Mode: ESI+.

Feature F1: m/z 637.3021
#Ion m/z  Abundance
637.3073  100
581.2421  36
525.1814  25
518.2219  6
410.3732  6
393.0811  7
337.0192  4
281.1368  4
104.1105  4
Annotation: Tentative composition C33H51O8P2+. Another ion of the same compound would help confirm this. tR 2.7 min.
Peak formulas, by exact mass: 281.1368 C15H21O5+; 525.1814 C25H35O8P2+ loss of C8H16; 581.2421 C29H43O8P2+ loss of C4H8; 637.3073 C33H51O8P2+ precursor

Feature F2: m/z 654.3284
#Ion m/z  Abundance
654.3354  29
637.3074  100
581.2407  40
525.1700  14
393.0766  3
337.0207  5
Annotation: [M+NH4]+ of C33H50O8P2; best candidate, uncertain: CC(C)(C)c1ccc(OP2(=O)OCC3(CO2)COP(=O)(Oc2ccc(C(C)(C)C)cc2C(C)(C)C)OC3)c(C(C)(C)C)c1. tR 2.7 min.
Chance of each structure for C33H50O8P2 [M+NH4]+: CC(C)(C)c1ccc(OP2(=O)OCC3(CO2)COP(=O)(Oc2ccc(C(C)(C)C)cc2C(C)(C)C)OC3)c(C(C)(C)C)c1: 0.60; something else: 0.40
Peak formulas, by exact mass: 581.2407 C29H43O8P2+ loss of C4H11N; 637.3074 C33H51O8P2+ loss of NH3; 654.3354 C33H54NO8P2+ precursor

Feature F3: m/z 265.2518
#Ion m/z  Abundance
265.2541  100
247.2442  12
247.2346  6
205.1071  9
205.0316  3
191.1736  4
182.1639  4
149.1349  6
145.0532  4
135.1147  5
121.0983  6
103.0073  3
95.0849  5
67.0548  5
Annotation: The ion is C18H33O+. tR 2.7 min.

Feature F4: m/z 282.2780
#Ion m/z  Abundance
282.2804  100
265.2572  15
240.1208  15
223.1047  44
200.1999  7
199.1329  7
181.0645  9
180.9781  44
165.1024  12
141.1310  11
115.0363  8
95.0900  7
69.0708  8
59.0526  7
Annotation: Tentative composition C18H36NO+. tR 2.7 min.

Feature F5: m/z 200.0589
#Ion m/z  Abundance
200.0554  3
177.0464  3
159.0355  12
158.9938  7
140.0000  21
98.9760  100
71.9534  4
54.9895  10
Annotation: Probably not a sample metabolite as such: calcium adduct ion, CaC7H14NO3+. tR 2.8 min.

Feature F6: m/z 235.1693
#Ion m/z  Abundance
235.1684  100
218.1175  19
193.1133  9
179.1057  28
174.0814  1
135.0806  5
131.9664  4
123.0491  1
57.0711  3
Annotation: [M+H]+ of C15H22O2; best candidate, uncertain: 3,5-Ditert-butyl-4-hydroxybenzaldehyde, CC(C)(C)c1cc(C=O)cc(C(C)(C)C)c1O. This scan alone may not settle the call. tR 2.8 min.
Chance of each structure for C15H22O2 [M+H]+: 3,5-Ditert-butyl-4-hydroxybenzaldehyde, CC(C)(C)c1cc(C=O)cc(C(C)(C)C)c1O: 0.67; 3,5-Di-tert-butylsalicylaldehyde, CC(C)(C)c1cc(C=O)c(O)c(C(C)(C)C)c1: 0.03; something else: 0.30
Peak formulas, by exact mass: 57.0711 C4H9+ loss of C11H14O2; 135.0806 C9H11O+ loss of C6H12O; 179.1057 C11H15O2+ loss of C4H8; 235.1684 C15H23O2+ precursor

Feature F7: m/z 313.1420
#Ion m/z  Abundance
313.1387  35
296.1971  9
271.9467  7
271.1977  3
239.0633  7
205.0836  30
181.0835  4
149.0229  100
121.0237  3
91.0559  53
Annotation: Likely Benzyl butyl phthalate, CCCCOC(=O)c1ccccc1C(=O)OCc1ccccc1 or a close isomer (C19H20O4, [M+H]+). This scan alone may not settle the call. tR 2.8 min.
Chance of each structure for C19H20O4 [M+H]+: Benzyl butyl phthalate, CCCCOC(=O)c1ccccc1C(=O)OCc1ccccc1: 0.76; something else: 0.24
Peak formulas, by exact mass: 149.0229 C8H5O3+ loss of C11H16O

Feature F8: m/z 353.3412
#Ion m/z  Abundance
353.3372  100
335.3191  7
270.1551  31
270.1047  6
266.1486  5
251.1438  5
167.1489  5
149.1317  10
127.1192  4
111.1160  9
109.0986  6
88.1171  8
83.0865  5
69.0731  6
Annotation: Small ions: 111.1160 C8H15+, 83.0865 C6H11+. No formula scored well. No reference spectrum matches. tR 2.8 min.

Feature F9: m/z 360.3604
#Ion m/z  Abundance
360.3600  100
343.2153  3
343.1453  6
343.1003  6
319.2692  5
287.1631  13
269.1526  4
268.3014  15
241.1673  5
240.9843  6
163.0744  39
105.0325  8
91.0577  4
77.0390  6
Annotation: Tentative composition C25H46N+. The call may need more than this one scan. tR 2.8 min.

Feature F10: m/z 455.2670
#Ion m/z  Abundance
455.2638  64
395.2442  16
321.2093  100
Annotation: Tentative composition C28H36N2NaO2+. Another ion of the same compound would help confirm this. tR 2.8 min.
Peak formulas, by exact mass: 321.2093 C22H27NO+•; 395.2442 C26H32N2Na+ loss of C2H4O2; 455.2638 C28H36N2NaO2+ precursor

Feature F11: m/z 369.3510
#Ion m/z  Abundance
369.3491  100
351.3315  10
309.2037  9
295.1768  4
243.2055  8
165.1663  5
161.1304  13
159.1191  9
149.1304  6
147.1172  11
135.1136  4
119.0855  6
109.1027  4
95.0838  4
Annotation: The ion is C27H45+. tR 2.8 min.

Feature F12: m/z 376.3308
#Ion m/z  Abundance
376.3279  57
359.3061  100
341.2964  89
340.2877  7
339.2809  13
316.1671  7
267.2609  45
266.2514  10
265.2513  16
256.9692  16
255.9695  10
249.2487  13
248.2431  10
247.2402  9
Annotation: Mass differences fit NH3 to 359.3061, H2O + NH3 to 341.2964. No formula scored well. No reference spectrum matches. tR 2.8 min.

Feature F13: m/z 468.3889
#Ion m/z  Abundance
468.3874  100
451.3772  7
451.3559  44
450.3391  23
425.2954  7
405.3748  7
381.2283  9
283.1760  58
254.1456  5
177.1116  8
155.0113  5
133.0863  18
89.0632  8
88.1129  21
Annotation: Tentative composition C24H54NO7+. This scan alone may not settle the call. tR 2.8 min.
Peak formulas, by exact mass: 283.1760 C12H27O7+ loss of C12H27N; 468.3874 C24H54NO7+ precursor

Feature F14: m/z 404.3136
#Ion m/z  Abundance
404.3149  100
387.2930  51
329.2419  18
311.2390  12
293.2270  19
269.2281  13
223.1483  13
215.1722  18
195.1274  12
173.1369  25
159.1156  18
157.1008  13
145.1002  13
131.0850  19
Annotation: Tentative composition C25H42NO3+. tR 2.9 min.

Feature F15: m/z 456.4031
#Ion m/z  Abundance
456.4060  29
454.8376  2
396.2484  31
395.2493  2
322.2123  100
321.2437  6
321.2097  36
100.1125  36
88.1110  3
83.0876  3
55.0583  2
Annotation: Tentative composition C27H54NO4+. This scan alone may not settle the call. Some main peaks are unassigned, so the spectrum may be mixed. tR 2.9 min.

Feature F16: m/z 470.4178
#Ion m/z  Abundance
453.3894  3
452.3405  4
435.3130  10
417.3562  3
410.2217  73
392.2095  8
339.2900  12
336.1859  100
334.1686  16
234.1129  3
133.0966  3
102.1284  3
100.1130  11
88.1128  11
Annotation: Small ions: 100.1130 C6H14N+, 88.1128 C5H14N+. No formula scored well. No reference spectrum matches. tR 2.9 min.

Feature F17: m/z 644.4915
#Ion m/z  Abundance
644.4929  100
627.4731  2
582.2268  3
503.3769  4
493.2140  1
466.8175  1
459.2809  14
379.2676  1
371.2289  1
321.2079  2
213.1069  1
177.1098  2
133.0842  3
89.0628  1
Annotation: Tentative composition C32H70NO11+. This scan alone may not settle the call. tR 2.9 min.
Chance of each structure for C32H66O11 [M+NH4]+: CCCCCCCCCCCCOCCOCCOCCOCCOCCOCCOCCOCCOCCOCCO: 0.18; CC(C)CC(C)CC(CC(C)C)OCCOCCOCCOCCOCCOCCOCCOCCOCCOCCO: 0.03; something else: 0.79
Peak formulas, by exact mass: 321.2079 C19H29O4+; 371.2289 C16H35O9+; 459.2809 C20H43O11+ loss of C12H27N; 644.4929 C32H70NO11+ precursor

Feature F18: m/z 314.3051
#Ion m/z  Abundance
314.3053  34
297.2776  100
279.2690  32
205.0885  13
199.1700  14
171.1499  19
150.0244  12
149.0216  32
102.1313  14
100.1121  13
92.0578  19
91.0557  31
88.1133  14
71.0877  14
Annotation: The ion is C19H40NO2+. tR 2.9 min.

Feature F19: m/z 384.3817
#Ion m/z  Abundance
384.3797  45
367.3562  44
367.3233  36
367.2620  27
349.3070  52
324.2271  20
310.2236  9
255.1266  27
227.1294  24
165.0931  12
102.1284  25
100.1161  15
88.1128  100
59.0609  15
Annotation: The ion is C24H50NO2+. tR 2.9 min.

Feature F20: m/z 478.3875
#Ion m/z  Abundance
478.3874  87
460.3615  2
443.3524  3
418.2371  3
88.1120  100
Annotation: Tentative composition C29H52NO4+. tR 2.9 min.
Peak formulas, by exact mass: 88.1120 C5H14N+; 478.3874 C29H52NO4+ precursor

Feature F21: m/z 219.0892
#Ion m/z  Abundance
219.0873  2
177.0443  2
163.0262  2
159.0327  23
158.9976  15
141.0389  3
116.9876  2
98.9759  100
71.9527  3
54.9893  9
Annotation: Reads as metal adduct ion. tR 3.0 min.

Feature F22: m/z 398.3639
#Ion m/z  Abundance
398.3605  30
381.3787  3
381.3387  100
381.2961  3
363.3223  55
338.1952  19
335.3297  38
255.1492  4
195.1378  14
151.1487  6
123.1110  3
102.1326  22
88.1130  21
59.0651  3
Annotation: Tentative composition C24H48NO3+. tR 3.0 min.
Peak formulas, by exact mass: 151.1487 C11H19+; 195.1378 C12H19O2+; 335.3297 C23H43O+ loss of CH5NO2; 381.3387 C24H45O3+ loss of NH3; 398.3605 C24H48NO3+ precursor

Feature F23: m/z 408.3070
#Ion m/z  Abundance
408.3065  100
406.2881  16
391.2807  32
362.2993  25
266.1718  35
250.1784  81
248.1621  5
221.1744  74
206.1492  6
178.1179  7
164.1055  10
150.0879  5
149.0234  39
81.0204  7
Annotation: Mass differences fit NH3 to 391.2807. Ranked ion formulas (unconfirmed): C22H43NNaO4+ 0.12. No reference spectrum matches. tR 3.0 min.

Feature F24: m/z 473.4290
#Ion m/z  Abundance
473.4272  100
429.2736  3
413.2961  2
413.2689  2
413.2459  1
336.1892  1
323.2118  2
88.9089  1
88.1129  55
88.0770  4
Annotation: Small ions: 88.1129 C5H14N+. Ranked ion formulas (unconfirmed): C27H57N2O4+ 0.16. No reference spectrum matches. tR 3.0 min.

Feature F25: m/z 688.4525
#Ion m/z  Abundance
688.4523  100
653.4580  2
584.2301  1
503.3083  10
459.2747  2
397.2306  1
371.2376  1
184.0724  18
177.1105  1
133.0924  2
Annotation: Probably PS 30:1, C36H68NO10P, as [M+H-H2O]+. This scan alone may not settle the call. tR 3.0 min.
Peak formulas, by exact mass: 184.0724 C5H15NO4P+; 371.2376 C27H31O+; 688.4523 C36H67NO9P+ precursor

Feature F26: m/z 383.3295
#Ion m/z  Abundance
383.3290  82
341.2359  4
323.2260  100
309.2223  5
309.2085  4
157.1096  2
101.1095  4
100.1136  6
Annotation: The ion is C27H43O+. Possibly formed in the source. Some main peaks are unassigned, so the spectrum may be mixed. tR 3.0 min.

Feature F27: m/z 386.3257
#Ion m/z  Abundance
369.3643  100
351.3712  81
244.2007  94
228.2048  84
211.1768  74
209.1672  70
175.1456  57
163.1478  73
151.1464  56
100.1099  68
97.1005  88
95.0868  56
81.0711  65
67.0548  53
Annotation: Tentative composition C22H44NO4+. Some main peaks are unassigned, so the spectrum may be mixed. tR 3.0 min.

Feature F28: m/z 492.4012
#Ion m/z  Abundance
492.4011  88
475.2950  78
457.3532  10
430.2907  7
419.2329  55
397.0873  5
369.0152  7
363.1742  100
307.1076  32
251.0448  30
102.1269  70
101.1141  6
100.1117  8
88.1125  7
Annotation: Small ions: 102.1269 C6H16N+, 100.1117 C6H14N+, 88.1125 C5H14N+. No formula scored well. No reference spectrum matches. tR 3.0 min.

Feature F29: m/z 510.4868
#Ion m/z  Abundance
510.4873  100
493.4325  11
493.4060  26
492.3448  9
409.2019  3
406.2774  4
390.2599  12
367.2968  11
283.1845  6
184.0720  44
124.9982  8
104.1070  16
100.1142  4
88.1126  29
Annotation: Small ions: 104.1070 C5H14NO+, 88.1126 C5H14N+. Commonly read as 104.1070 (choline), though other structures fit. No formula scored well. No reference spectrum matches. tR 3.0 min.

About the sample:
Source: Mus musculus
Study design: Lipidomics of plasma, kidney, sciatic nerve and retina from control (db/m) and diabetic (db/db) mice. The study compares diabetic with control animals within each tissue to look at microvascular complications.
Genotype: db/db
Health: diabetic
Material: plasma
Enos background: +/+
Dataset: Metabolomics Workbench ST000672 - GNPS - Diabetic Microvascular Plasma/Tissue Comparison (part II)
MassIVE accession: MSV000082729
